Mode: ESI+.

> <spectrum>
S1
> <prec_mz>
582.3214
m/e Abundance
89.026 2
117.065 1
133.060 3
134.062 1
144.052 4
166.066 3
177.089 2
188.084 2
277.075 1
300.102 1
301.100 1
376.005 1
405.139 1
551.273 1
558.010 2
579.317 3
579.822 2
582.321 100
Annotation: Losses from the precursor: CH5N to 551.273. By mass alone: 117.065 C4H9N2O2+. Eluted at 1.0 min.

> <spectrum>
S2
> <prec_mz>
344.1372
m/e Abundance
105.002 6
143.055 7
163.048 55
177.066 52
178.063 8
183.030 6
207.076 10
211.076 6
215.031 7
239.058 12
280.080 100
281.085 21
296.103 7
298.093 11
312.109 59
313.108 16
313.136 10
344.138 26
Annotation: Losses from the precursor: CH4O to 312.109, C2H6O to 298.093. Eluted at 1.7 min.

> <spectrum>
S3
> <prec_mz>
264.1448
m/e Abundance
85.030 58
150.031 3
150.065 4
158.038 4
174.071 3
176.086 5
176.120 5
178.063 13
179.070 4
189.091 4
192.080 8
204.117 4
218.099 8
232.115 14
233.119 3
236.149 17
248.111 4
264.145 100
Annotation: Losses from the precursor: CO to 236.149, CH4O to 232.115, C2H6O to 218.099. Eluted at 2.0 min.

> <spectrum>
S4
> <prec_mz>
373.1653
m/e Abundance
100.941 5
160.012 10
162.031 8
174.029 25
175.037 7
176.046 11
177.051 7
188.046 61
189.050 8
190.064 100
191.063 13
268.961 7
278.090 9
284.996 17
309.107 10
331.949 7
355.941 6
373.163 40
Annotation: No annotation. Eluted at 2.2 min.

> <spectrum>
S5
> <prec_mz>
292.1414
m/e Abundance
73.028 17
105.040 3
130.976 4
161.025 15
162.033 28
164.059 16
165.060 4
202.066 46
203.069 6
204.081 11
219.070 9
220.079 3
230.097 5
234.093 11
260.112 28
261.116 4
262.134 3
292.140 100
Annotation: Likely calcium adduct ion: CaC12H28O3S+. Eluted at 2.3 min.

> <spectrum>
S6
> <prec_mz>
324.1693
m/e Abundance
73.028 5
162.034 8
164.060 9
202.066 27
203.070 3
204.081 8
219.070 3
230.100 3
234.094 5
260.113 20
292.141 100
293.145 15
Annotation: Losses from the precursor: CH4O to 292.141. By mass alone: 73.028 C3H5O2+. Formula candidates: C13H26NO8+ (57% of fragment height). Eluted at 2.3 min.

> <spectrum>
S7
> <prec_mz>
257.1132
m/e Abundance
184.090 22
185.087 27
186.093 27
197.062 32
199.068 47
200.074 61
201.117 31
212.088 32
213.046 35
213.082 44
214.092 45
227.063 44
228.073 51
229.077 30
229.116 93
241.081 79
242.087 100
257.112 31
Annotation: Losses from the precursor: CO to 229.116, CH3NO to 212.088. Eluted at 2.3 min.

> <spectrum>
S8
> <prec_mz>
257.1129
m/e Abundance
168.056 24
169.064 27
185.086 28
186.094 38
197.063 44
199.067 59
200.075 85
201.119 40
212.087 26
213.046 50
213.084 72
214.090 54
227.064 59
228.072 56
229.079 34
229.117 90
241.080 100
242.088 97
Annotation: Losses from the precursor: CO to 229.117, C2H4 to 229.079. Eluted at 2.3 min.

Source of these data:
Organism or sample type: Rivulariaceae (cyanobacteria)
Instrument: maXis
Study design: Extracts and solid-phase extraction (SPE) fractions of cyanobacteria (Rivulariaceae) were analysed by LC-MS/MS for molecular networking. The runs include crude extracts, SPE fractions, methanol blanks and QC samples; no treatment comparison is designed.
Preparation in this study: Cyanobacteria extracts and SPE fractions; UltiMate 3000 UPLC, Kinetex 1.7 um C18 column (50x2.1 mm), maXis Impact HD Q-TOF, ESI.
This injection: method: C18 reversed phase LC-MS/MS, maXis Q-TOF, ESI
Study: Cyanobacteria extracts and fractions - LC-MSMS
Keywords: Rivulariaceae, Cyanobacteria
